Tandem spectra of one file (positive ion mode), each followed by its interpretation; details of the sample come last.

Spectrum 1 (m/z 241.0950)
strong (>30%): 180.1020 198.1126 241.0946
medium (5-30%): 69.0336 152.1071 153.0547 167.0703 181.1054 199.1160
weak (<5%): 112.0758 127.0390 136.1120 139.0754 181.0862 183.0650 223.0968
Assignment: Likely formula C12H14N2O2 ([M+Na]+, ion C12H14N2NaO2+). Class: Indoles and derivatives. Another ion of the same compound would help confirm this. Retention time: 2.6 min.
Peak assignments: 69.0336 C4H5O+ | 112.0758 C6H10NO+ | 136.1120 C9H14N+ | 139.0754 C8H11O2+ | 153.0547 C9H8NNa+• | 167.0703 C10H10NNa+• | 241.0946 C12H14N2NaO2+ (precursor)

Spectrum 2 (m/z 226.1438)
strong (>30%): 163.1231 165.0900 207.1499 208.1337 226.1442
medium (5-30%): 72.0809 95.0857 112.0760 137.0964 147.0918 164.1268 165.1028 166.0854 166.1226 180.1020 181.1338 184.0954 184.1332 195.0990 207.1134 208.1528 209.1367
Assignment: Likely formula C12H19NO3 ([M+H]+, ion C12H20NO3+). Retention time: 2.6 min.

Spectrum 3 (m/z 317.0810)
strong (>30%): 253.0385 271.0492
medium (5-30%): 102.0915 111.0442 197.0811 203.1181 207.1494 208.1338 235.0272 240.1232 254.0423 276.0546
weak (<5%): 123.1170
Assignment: Small ions: 111.0442 C6H7O2+, 102.0915 C5H12NO+. Retention time: 2.6 min.

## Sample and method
Source: Alternaria
Acquired on: Q Exactive
Study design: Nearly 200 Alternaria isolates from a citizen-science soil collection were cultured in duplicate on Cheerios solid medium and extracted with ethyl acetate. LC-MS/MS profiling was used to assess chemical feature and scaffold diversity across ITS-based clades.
Extract: ethyl acetate
Time: 3 weeks
Method: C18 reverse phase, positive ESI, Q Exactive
Material: fungal culture extract
Title: Chemical and Genetic Fungal Diversity
Tags: LCMS, ALTERNARIA
